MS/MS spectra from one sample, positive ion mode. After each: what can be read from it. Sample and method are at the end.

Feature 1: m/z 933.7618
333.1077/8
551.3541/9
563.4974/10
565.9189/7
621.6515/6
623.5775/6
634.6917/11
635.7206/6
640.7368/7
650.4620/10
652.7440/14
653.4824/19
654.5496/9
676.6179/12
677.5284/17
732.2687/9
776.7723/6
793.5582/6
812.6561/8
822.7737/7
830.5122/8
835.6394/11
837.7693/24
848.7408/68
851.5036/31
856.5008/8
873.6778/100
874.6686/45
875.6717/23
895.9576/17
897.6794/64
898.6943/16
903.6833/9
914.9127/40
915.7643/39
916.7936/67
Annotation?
Tentative composition C59H101N2O6+. This ion alone may not settle the call. Retention 26.0 min.

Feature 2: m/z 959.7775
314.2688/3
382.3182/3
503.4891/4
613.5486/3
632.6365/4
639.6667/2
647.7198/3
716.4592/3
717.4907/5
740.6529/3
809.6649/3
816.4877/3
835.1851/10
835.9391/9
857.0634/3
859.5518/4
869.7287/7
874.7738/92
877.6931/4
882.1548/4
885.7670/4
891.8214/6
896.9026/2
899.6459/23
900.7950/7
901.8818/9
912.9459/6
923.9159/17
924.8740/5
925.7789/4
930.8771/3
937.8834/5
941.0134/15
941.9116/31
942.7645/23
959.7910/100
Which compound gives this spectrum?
Tentative composition C61H103N2O6+. This ion alone may not settle the call. Retention 26.3 min.

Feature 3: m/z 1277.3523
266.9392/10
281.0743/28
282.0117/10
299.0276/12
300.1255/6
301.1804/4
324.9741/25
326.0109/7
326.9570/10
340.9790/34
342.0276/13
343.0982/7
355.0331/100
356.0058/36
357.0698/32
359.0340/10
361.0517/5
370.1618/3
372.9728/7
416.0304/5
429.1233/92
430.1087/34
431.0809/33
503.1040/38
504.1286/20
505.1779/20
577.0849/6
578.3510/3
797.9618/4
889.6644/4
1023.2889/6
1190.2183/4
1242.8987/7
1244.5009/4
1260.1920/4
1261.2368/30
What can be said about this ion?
Reads as siloxane background ion. A better scan would help confirm this. Retention 26.1 min.

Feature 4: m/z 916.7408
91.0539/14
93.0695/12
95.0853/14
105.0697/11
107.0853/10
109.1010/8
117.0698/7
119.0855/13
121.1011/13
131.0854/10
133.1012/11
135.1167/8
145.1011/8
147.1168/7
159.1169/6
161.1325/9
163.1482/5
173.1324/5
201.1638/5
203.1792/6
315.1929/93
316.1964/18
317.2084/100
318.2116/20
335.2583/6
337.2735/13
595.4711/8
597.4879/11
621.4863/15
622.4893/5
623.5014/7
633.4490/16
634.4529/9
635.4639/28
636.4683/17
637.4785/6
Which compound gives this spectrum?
Tentative composition C59H98NO6+. Retention 25.9 min.

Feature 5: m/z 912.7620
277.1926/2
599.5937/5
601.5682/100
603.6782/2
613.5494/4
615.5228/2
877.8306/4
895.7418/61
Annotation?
Tentative composition C57H102NO7+. Retention 26.3 min.
Annotated peaks: m/z 601.5682 C44H73+

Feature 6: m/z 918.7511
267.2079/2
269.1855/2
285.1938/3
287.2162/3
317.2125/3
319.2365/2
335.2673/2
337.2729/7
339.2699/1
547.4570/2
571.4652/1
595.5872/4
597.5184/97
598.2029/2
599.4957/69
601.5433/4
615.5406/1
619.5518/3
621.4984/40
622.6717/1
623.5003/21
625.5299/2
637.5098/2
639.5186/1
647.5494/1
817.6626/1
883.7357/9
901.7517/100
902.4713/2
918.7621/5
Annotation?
The ion is C59H100NO6+. Retention 26.2 min.

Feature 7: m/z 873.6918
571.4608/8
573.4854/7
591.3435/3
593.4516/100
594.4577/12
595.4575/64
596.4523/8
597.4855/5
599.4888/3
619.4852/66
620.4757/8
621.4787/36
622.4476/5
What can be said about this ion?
The ion is C55H94NaO6+. A better scan would help confirm this. Retention 26.4 min.

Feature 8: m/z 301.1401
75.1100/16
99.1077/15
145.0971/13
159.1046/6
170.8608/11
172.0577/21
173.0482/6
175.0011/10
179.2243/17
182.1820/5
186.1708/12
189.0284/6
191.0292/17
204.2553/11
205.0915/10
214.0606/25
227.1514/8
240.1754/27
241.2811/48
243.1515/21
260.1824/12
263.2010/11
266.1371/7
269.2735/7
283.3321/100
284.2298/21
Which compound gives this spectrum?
Tentative composition C16H22NaO4+. A better scan would help confirm this. Much of the strong signal is not assigned to this ion. Retention 26.1 min.

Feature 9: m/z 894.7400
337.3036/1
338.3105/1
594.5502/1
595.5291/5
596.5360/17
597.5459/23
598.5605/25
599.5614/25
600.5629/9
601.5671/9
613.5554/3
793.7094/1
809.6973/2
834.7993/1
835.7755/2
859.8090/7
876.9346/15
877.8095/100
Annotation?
Tentative composition C57H98NO6+. What was isolated is the M+2 isotope of that ion. Retention 26.0 min.

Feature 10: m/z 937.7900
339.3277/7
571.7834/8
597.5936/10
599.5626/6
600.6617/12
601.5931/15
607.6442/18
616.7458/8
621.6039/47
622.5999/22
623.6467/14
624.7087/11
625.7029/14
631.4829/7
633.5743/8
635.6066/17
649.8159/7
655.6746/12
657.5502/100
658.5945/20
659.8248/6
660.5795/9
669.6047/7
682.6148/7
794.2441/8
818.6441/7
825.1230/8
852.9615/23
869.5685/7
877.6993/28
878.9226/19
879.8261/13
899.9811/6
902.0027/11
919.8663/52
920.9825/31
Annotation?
Tentative composition C59H105N2O6+. This ion alone may not settle the call. Retention 26.5 min.

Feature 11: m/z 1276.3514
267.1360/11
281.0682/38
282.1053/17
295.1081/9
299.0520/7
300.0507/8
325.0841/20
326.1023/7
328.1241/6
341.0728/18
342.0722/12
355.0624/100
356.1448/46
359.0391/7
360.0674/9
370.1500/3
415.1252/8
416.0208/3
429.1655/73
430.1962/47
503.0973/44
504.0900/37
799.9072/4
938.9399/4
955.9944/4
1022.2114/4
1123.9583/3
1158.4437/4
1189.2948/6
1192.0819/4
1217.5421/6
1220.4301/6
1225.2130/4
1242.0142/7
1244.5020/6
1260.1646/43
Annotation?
Reads as siloxane background ion. A better scan would help confirm this. Retention 26.2 min.

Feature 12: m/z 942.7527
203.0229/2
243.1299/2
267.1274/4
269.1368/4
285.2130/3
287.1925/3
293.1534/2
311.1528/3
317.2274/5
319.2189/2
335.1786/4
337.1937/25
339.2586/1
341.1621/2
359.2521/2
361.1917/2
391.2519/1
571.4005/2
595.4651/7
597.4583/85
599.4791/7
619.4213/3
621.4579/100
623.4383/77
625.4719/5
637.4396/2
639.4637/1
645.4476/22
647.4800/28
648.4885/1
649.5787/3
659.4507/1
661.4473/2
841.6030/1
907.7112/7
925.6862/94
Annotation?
Tentative composition C61H100NO6+. A better scan would help confirm this. Much of the strong signal is not assigned to this ion. Retention 26.1 min.

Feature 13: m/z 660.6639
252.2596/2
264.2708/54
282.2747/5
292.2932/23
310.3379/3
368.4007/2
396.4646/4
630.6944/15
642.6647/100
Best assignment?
The ion is C44H86NO2+. Much of the strong signal is not assigned to this ion. Retention 26.0 min.

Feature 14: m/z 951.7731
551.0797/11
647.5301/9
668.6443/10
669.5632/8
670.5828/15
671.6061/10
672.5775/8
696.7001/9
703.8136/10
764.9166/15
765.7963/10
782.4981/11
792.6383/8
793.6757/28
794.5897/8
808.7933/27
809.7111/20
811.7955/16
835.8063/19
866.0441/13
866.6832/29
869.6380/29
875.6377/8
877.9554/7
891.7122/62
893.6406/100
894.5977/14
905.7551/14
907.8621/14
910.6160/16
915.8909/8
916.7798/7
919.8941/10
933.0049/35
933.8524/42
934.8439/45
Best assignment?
Tentative composition C59H103N2O7+. This ion alone may not settle the call. Retention 25.9 min.

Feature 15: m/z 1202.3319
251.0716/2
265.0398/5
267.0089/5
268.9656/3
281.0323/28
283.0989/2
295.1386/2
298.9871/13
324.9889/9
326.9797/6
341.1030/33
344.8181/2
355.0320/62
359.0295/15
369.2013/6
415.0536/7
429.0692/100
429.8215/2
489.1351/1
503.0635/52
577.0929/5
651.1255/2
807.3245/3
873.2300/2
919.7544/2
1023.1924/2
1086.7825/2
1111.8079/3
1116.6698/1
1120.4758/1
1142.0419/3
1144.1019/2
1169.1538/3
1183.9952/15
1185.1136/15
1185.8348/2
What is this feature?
Reads as siloxane background ion. A better scan would help confirm this. Retention 25.9 min.

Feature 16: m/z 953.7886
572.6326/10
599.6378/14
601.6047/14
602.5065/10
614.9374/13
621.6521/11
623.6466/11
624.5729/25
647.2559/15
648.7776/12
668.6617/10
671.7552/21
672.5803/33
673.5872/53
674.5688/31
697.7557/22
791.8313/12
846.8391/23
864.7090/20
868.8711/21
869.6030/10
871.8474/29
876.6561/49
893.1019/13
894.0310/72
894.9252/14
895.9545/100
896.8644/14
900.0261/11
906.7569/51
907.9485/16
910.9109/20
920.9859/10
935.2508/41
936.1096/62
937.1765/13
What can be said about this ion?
Tentative composition C59H105N2O7+. This ion alone may not settle the call. Retention 26.3 min.

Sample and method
Source: Homo sapiens
Acquired on: LTQ Velos ETD
Study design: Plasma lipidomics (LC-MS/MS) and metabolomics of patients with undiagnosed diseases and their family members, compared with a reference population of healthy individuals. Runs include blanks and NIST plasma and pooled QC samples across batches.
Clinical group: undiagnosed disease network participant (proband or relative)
Material: blood plasma
Method: LC-MS/MS lipidomics, positive mode
Study: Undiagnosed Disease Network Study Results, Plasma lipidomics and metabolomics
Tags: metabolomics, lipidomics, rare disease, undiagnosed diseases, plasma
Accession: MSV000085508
